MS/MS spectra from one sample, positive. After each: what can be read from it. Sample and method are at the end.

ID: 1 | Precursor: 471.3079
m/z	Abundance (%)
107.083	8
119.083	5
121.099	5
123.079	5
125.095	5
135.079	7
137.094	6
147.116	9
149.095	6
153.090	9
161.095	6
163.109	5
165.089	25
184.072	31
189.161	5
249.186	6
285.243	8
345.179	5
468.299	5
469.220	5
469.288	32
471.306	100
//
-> Low-mass fragments fit 147.116 C11H15+. RT 6.3 min.

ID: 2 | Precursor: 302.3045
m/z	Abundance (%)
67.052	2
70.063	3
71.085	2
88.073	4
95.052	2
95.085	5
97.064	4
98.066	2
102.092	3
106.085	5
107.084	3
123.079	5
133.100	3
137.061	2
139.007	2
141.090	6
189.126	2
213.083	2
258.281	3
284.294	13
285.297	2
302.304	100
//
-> Ion formula C18H40NO2+; adduct and structure open. RT 6.4 min.

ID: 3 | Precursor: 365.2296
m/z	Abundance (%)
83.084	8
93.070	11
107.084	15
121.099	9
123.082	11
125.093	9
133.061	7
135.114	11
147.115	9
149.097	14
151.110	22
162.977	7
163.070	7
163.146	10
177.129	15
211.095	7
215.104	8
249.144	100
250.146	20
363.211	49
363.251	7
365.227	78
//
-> Low-mass fragments fit 93.070 C7H9+, 83.084 C6H11+. RT 6.5 min.

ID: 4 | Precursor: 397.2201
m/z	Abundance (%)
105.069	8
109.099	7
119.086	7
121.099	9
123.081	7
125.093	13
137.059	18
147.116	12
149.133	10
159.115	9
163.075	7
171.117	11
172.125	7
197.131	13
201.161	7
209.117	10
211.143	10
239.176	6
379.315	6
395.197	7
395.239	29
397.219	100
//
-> Tentative composition C21H33O7+. This scan alone may not settle the call. (p = 0.70). RT 6.5 min.

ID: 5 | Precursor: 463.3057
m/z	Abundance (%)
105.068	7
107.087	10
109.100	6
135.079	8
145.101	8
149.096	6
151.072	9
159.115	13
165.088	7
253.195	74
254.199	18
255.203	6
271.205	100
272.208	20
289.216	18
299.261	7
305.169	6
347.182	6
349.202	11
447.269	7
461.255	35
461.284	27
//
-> Tentative composition C27H43O6+. (p = 0.75). RT 6.5 min.

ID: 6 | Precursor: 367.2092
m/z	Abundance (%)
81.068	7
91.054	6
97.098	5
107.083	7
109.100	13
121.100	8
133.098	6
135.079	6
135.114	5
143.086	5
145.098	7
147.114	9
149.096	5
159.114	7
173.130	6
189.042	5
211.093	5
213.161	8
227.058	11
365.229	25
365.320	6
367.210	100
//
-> Low-mass fragments fit 121.100 C9H13+, 91.054 C7H7+. Often a marker: 91.054 (benzyl or tropylium); isomers are possible. RT 6.6 min.

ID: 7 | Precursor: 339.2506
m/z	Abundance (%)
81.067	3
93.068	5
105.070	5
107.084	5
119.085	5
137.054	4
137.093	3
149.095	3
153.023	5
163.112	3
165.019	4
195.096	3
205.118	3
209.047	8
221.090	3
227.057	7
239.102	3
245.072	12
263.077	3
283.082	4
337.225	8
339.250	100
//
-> Tentative composition C18H36NaO4+. Another ion of the same compound would help confirm this. RT 6.7 min.

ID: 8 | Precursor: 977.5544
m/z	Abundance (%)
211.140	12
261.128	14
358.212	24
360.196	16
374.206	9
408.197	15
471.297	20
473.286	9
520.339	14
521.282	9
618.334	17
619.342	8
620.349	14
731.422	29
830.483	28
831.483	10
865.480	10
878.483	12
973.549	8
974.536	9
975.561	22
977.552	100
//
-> Tentatively CCC(C)C1N=C(O)C(Cc2ccccc2)N=C(O)C(CC(C)C)N=C(O)C2CCCN2C(=O)C(Cc2ccccc2)N=C(O)C(C(C)C)N=C(O)C(CC(C)C)N=C(O)C(CC[S+](C)[O-])N=C1O or a related isomer (C51H76N8O9S, [M+H]+). (p = 0.50). RT 6.8 min.
Ranked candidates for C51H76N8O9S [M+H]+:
- CCC(C)C1N=C(O)C(Cc2ccccc2)N=C(O)C(CC(C)C)N=C(O)C2CCCN2C(=O)C(Cc2ccccc2)N=C(O)C(C(C)C)N=C(O)C(CC(C)C)N=C(O)C(CC[S+](C)[O-])N=C1O: 0.40
- Cyclolinopeptide E, CCC(C)C1NC(=O)C(Cc2ccccc2)NC(=O)C(C(C)CC)NC(=O)C2CCCN2C(=O)C(Cc2ccccc2)NC(=O)C(C(C)C)NC(=O)C(C(C)CC)NC(=O)C(CC[S+](C)[O-])NC1=O: 0.09
- other: 0.51

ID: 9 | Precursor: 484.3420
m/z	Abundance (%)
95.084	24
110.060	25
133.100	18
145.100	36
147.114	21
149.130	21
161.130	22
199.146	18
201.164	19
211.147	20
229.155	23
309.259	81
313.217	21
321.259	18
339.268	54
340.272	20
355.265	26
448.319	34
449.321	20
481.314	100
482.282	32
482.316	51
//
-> Mass differences fit 2 H2O to 448.319. Low-mass fragments fit 145.100 C11H13+, 133.100 C10H13+. Ranked ion formulas (unconfirmed): C27H50NO4S+ (score 0.09, explains 84%). RT 6.9 min.

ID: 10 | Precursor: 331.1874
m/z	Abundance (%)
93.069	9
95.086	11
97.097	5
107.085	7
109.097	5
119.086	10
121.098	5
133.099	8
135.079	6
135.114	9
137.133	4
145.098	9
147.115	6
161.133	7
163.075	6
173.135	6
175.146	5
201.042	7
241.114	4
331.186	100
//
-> Tentative composition C20H27O4+. This scan alone may not settle the call. (p = 0.87). RT 7.0 min.

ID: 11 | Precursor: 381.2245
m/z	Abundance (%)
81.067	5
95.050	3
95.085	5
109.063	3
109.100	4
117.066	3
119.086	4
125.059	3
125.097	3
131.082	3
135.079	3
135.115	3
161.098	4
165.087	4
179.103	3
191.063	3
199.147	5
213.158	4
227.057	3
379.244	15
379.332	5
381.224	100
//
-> Likely formula C19H34O6 ([M+Na]+, ion C19H34NaO6+). Another ion of the same compound would help confirm this. (p = 0.77). RT 7.0 min.

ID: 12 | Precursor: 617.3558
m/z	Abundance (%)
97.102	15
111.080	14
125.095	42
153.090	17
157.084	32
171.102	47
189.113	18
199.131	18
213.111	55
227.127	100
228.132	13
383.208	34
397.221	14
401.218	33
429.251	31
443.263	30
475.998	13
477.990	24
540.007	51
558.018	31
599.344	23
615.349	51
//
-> Tentative composition C31H53O12+. (p = 0.50). RT 7.0 min.

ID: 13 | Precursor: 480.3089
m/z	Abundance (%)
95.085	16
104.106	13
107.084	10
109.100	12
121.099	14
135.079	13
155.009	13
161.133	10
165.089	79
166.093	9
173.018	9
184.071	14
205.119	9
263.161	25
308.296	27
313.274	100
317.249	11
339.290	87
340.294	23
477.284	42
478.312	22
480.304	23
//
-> Mass differences fit C2H8NO4P to 339.290. Tentative composition C23H47NO7P+. Class: Glycerophospholipids. (p = 0.59). RT 7.1 min.

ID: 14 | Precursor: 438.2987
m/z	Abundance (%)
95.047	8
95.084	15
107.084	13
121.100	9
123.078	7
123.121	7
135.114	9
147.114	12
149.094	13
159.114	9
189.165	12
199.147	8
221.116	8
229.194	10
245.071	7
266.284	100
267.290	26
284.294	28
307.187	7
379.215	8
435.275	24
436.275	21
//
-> Tentative composition C21H45NO6P+. (p = 0.62). RT 7.2 min.
Ranked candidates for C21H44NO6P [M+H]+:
- CCCCCCCCCCCCCCCC(O)C(COP(=O)(O)OC)NC(C)=O: 0.23
- other: 0.77

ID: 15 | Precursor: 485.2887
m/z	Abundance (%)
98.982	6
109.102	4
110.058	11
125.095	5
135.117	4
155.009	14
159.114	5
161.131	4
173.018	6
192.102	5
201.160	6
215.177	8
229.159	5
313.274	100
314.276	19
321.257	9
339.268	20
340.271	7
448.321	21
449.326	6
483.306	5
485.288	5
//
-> Tentative composition C22H46O9P+. RT 7.2 min.

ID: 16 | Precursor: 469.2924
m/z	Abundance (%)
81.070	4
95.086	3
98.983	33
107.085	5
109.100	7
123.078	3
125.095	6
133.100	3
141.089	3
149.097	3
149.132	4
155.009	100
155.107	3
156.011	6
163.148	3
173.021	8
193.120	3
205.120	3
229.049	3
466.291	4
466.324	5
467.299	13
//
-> Tentative composition C27H42NaO5+. Another ion of the same compound would help confirm this. (p = 0.69). RT 7.3 min.

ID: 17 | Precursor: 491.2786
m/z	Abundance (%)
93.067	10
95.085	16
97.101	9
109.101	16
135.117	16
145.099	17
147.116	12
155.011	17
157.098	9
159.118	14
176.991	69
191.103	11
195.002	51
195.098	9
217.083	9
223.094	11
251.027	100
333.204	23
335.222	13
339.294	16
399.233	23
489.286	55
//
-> Tentatively the lipid LPG O-16:1 (C22H45O8P, [M+Na]+). This scan alone may not settle the call. (p = 0.54). RT 7.4 min.

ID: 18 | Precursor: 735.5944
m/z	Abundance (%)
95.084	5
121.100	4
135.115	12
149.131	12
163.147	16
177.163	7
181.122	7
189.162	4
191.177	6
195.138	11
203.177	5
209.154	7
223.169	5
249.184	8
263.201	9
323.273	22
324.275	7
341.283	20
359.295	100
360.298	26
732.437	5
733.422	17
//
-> Tentative composition C48H79O5+. RT 7.5 min.

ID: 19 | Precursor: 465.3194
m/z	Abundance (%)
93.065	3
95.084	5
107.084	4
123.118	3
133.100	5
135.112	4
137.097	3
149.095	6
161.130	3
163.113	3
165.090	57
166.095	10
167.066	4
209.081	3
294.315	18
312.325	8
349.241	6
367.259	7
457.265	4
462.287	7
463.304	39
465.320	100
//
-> Low-mass fragments fit 133.100 C10H13+, 107.084 C8H11+. RT 7.8 min.

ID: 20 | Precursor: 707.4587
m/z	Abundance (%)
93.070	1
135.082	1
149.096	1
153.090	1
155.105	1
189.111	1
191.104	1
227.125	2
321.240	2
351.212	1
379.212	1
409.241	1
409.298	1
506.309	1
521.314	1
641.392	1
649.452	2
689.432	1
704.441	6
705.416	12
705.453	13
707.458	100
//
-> Low-mass fragments fit 93.070 C7H9+. RT 7.8 min.

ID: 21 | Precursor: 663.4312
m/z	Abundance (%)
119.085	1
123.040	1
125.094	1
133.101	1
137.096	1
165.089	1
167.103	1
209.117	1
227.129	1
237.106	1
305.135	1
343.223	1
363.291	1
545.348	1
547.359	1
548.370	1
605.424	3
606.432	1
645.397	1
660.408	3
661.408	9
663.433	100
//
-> Low-mass fragments fit 137.096 C9H13O+, 133.101 C10H13+, 119.085 C9H11+. RT 7.8 min.

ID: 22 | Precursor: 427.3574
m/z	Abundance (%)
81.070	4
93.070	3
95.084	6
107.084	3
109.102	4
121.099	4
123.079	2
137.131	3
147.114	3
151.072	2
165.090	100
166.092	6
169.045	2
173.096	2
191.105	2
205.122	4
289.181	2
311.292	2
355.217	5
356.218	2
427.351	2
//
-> Likely formula C29H46O2 ([M+H]+, ion C29H47O2+). Class: Prenol lipids. (p = 0.72). RT 7.9 min.
Ranked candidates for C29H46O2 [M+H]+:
- CC(C)=CCCC(C)=CCCC(C)CCCC1(C)CCc2c(C)c(O)c(C)c(C)c2O1: 0.30
- CC(C)=CCCC(C)=CCCC(C)=CCCC(C)CCc1c(C)c(O)c(C)c(C)c1O: 0.08
- other: 0.62

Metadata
Sample origin: Homo sapiens
MS platform: maXis
Preparation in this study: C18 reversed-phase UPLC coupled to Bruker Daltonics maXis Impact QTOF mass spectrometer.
Study design: Human fecal samples analysed by untargeted LC-MS metabolomics.
Run details: material: feces; method: C18 reversed-phase UPLC, Bruker maXis Impact QTOF
Study: ONR - Human- QTOF
Repository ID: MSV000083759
